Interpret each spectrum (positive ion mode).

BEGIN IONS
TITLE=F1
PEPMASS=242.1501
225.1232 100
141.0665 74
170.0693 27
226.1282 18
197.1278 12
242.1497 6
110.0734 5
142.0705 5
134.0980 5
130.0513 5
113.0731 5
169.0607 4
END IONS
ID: Mass differences fit NH3 to 225.1232, CH3NO to 197.1278. No confident formula. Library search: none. RT = 1.0 min

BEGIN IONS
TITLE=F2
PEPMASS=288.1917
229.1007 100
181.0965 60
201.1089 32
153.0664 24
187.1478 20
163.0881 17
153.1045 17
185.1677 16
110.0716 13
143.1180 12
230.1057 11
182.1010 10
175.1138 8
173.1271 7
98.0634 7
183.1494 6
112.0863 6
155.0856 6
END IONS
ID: Small ions: 143.1180 C7H15N2O+, 112.0863 C5H10N3+. No confident formula. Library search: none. RT = 2.1 min

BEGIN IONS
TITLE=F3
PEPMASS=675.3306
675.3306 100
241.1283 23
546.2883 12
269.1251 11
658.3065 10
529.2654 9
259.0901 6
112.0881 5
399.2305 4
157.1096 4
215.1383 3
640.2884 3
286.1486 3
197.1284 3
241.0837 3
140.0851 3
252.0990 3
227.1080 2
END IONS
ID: Likely formula C27H46N8O12 ([M+H]+, ion C27H47N8O12+). RT = 2.3 min.
Annotated peaks: 197.1284: C10H17N2O2+; 215.1383: C10H19N2O3+; 252.0990: C12H10N7+; 640.2884: C27H42N7O11+ loss of H2O + NH3; 675.3306: precursor
Possible structures for C27H46N8O12 [M+H]+ (probability): CC(C)CC(NC(=O)C(CCC(=O)O)NC(=O)C(N)CCCN=C(N)N)C(=O)NC(CCC(=O)O)C(=O)NC(CCC(=O)O)C(=O)O: 0.16; CCC(C)C(NC(=O)C(CCC(=O)O)NC(=O)C(N)CCCNC(=N)N)C(=O)NC(CCC(=O)O)C(=O)NC(CCC(=O)O)C(=O)O (in silico): 0.05; something else: 0.79

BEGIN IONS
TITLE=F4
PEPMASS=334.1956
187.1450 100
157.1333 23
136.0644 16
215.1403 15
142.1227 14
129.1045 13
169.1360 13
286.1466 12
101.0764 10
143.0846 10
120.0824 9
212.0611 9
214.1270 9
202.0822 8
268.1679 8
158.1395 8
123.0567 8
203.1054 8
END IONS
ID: Composition C14H28N3O6+; not identified further. This scan alone may not settle the call. RT = 2.3 min

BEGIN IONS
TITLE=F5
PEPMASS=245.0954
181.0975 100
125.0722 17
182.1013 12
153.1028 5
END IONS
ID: Best ion formula, uncertain: C10H17N2O3S+. This scan alone may not settle the call. RT = 2.9 min.
Annotated peaks: 153.1028: C8H13N2O+ loss of C2H4O2S; 181.0975: C9H13N2O2+ loss of CH4OS
Possible structures for C10H16N2O3S [M+H]+ (probability): Cyclo(L-Pro-OMet), C[S+]([O-])CCC1NC(=O)C2CCCN2C1=O: 0.13; something else: 0.87

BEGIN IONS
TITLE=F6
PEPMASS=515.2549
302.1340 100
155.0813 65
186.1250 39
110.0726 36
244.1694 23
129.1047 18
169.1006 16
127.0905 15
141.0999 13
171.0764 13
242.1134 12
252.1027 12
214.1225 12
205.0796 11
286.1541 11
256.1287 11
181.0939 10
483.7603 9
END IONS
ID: Small ions: 169.1006 C13H13+. No confident formula. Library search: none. RT = 3.1 min

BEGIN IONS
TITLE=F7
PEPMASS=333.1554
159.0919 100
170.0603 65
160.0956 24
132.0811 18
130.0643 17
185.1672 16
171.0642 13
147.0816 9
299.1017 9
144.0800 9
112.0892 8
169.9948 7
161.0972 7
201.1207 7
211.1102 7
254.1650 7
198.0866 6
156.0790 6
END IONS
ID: Likely formula C16H20N4O4 ([M+H]+, ion C16H21N4O4+). Class: Carboxylic acids and derivatives. RT = 3.2 min.
Annotated peaks: 130.0643: C9H8N+; 132.0811: C9H10N+; 144.0800: C10H10N+; 159.0919: C10H11N2+; 170.0603: C11H8NO+; 198.0866: C8H12N3O3+
Possible structures for C16H20N4O4 [M+H]+ (probability): tryptophylglutamine, NC(=O)CCC(NC(=O)C(N)Cc1c[nH]c2ccccc12)C(=O)O: 0.37; NC(=O)C(CCC(=O)O)NC(=O)C(N)Cc1c[nH]c2ccccc12 (in silico): 0.03; something else: 0.60

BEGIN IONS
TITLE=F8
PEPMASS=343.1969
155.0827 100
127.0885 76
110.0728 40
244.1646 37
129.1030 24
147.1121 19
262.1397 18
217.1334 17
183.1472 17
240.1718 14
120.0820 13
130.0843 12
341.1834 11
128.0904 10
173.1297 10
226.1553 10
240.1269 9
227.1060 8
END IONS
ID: Best ion formula, uncertain: C15H27N4O5+. The call may need more than this one scan. RT = 3.4 min

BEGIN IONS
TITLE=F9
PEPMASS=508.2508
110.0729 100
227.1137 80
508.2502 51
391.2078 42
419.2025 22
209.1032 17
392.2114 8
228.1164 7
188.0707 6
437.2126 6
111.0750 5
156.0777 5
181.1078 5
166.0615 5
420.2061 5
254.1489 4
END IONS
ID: Likely formula C22H33N7O7 ([M+H]+, ion C22H34N7O7+). Class: Polypeptides. RT = 3.8 min.
Annotated peaks: 181.1078: C8H13N4O+; 188.0707: C11H10NO2+; 209.1032: C9H13N4O2+; 227.1137: C9H15N4O3+; 254.1489: C12H20N3O3+; 391.2078: C18H27N6O4+; 419.2025: C19H27N6O5+ loss of C3H7NO2; 437.2126: C19H29N6O6+ loss of C3H5NO; 508.2502: precursor

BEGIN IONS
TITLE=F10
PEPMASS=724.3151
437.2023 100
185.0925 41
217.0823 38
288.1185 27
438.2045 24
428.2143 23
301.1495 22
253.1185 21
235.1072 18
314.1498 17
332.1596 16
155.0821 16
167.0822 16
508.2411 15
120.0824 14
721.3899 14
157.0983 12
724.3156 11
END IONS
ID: Likely formula C31H45N7O13 ([M+H]+, ion C31H46N7O13+). Class: Polypeptides. RT = 4.1 min.
Annotated peaks: 185.0925: C8H13N2O3+; 235.1072: C12H15N2O3+; 314.1498: C17H20N3O3+; 724.3156: precursor
Possible structures for C31H45N7O13 [M+H]+ (probability): CC(NC(=O)C(CCC(=O)O)NC(=O)C(N)CO)C(=O)N1CCCC1C(=O)NC(CO)C(=O)NC(Cc1ccccc1)C(=O)NC(CO)C(=O)O (in silico): 0.16; CC(NC(=O)C(CO)NC(=O)C(N)CCC(=O)O)C(=O)N1CCCC1C(=O)NC(CO)C(=O)NC(Cc1ccccc1)C(=O)NC(CO)C(=O)O (in silico): 0.04; something else: 0.80

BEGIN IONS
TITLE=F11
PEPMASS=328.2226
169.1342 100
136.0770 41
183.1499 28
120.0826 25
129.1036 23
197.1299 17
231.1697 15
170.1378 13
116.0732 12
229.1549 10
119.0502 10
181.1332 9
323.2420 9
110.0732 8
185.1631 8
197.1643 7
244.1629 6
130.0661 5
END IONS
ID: Composition C16H30N3O4+; not identified further. This scan alone may not settle the call. RT = 4.2 min

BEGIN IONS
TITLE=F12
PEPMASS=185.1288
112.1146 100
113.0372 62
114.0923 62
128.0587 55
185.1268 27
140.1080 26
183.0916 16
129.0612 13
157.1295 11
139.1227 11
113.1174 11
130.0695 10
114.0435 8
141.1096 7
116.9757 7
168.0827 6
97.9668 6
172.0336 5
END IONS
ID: Composition C9H17N2O2+; not identified further. This scan alone may not settle the call. Much of the strong signal is not assigned to this ion. RT = 4.5 min

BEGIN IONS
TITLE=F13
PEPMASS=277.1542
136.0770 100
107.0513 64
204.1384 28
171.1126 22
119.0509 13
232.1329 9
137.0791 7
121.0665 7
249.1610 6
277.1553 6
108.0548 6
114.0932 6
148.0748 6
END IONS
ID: Best ion formula, uncertain: C15H21N2O3+. The call may need more than this one scan. RT = 4.8 min

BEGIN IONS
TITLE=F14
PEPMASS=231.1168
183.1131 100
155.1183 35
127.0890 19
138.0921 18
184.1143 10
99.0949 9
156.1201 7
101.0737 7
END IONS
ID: Best ion formula, uncertain: C10H19N2O2S+. The call may need more than this one scan. RT = 4.9 min.
Annotated peaks: 155.1183: C8H15N2O+ loss of C2H4OS; 183.1131: C9H15N2O2+ loss of CH4S
Possible structures for C10H18N2O2S [M+H]+ (probability): 3-(2-methylsulfanylethyl)-6-propan-2-ylpiperazine-2,5-dione, CSCCC1NC(=O)C(C(C)C)NC1=O: 0.51; something else: 0.49

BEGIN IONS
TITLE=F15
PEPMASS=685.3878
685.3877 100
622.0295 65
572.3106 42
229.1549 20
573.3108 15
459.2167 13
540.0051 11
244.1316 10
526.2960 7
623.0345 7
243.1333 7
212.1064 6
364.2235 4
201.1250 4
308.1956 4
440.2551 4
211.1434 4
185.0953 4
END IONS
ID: Likely formula C33H54N6O8 ([M+Na]+, ion C33H54N6NaO8+). Class: Polypeptides. This ion alone may not settle the call. RT = 6.1 min.
Annotated peaks: 185.0953: C13H13O+; 201.1250: C12H18NaO+; 211.1434: C11H19N2O2+; 212.1064: C14H14NO+; 685.3877: precursor

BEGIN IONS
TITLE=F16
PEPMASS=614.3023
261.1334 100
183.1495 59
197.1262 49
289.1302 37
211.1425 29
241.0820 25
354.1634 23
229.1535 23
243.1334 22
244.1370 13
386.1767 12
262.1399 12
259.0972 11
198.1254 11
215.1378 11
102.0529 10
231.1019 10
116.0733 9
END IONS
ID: Best ion formula, uncertain: C27H44N5O11+. This scan alone may not settle the call. RT = 6.1 min.
Annotated peaks: 183.1495: C10H19N2O+; 197.1262: C8H15N5O+•; 211.1425: C11H19N2O2+; 215.1378: C10H19N2O3+; 229.1535: C11H21N2O3+; 231.1019: C14H15O3+; 241.0820: C10H13N2O5+; 243.1334: C11H19N2O4+; 262.1399: C10H20N3O5+; 354.1634: C16H24N3O6+; 386.1767: C13H28N3O10+

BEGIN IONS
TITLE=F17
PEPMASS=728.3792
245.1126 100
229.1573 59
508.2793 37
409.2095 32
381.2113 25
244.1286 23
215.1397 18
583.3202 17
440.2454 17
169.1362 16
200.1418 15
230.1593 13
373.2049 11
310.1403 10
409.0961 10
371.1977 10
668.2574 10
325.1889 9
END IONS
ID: No confident formula. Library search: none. RT = 6.2 min

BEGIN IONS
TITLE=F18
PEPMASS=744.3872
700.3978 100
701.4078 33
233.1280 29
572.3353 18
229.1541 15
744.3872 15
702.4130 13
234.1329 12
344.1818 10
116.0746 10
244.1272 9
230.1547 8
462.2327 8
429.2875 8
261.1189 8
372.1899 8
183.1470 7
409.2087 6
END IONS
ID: Likely formula C34H55N7O10 ([M+Na]+, ion C34H55N7NaO10+). This ion alone may not settle the call. RT = 6.2 min.
Annotated peaks: 183.1470: C8H20N2NaO+; 700.3978: C33H55N7NaO8+ loss of CO2; 744.3872: precursor

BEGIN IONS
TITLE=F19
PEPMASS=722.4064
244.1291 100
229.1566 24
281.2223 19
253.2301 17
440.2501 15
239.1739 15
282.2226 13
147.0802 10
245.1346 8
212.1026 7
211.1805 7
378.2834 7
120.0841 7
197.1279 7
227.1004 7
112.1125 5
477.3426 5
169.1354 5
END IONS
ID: Likely formula C34H55N7O10 ([M+H]+, ion C34H56N7O10+). RT = 6.3 min.
Annotated peaks: 112.1125: C7H14N+; 147.0802: C10H11O+; 197.1279: C10H17N2O2+; 211.1805: C12H23N2O+; 212.1026: C9H14N3O3+; 239.1739: C13H23N2O2+; 281.2223: C16H29N2O2+; 282.2226: C9H28N7O3+

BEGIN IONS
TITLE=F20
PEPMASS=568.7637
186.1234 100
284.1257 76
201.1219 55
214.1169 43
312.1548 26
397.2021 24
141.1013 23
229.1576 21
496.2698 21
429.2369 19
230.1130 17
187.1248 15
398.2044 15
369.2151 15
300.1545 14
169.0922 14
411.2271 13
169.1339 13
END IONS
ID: Small ions: 169.1339 C9H17N2O+. No confident formula. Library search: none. RT = 6.6 min

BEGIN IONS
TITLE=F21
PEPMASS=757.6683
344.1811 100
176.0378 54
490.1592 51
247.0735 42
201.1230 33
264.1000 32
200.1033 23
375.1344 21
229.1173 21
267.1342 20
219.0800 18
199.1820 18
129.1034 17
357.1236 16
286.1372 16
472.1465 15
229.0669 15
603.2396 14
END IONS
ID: No confident formula. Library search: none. RT = 6.8 min

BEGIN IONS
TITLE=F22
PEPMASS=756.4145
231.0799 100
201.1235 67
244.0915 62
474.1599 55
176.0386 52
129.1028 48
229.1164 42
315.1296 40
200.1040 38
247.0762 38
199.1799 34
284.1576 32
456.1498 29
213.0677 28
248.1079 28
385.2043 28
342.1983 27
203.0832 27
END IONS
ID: Small ions: 129.1028 C6H13N2O+. No confident formula. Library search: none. RT = 7.4 min

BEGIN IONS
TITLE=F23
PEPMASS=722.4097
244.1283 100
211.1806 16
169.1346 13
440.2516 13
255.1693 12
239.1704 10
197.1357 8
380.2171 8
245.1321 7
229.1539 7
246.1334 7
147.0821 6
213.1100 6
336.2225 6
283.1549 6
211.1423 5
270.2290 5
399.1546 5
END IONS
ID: Likely formula C34H55N7O10 ([M+H]+, ion C34H56N7O10+). RT = 7.5 min.
Annotated peaks: 211.1806: C12H23N2O+; 229.1539: C11H21N2O3+; 239.1704: C8H23N4O4+; 255.1693: C13H23N2O3+; 270.2290: C13H28N5O+; 283.1549: C16H19N4O+; 336.2225: C13H30N5O5+; 399.1546: C21H23N2O6+

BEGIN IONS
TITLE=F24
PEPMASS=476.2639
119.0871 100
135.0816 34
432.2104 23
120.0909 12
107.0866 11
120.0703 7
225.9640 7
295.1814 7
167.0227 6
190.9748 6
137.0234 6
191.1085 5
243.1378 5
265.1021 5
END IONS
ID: Best ion formula, uncertain: C26H38NO7+. This scan alone may not settle the call. Much of the strong signal is not assigned to this ion. RT = 7.6 min

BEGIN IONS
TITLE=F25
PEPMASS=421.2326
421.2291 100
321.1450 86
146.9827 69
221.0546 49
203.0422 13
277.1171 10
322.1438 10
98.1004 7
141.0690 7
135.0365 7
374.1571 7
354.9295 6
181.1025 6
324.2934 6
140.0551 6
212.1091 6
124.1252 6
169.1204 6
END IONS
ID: Small ions: 141.0690 C11H9+. No confident formula. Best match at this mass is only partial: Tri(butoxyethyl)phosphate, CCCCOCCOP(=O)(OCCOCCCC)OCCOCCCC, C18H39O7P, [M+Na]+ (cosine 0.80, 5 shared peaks). RT = 8.5 min

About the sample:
Species: Cutibacterium acnes
Instrument: maXis
Preparation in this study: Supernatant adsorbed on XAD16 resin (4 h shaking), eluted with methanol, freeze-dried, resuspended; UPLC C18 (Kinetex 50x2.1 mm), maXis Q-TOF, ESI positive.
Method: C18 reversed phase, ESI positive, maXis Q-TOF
Treatment: monoculture
Strain: KPA171202
Medium: BHI liquid medium
Setting: anaerobic culture
Material: culture supernatant XAD16 extract
Data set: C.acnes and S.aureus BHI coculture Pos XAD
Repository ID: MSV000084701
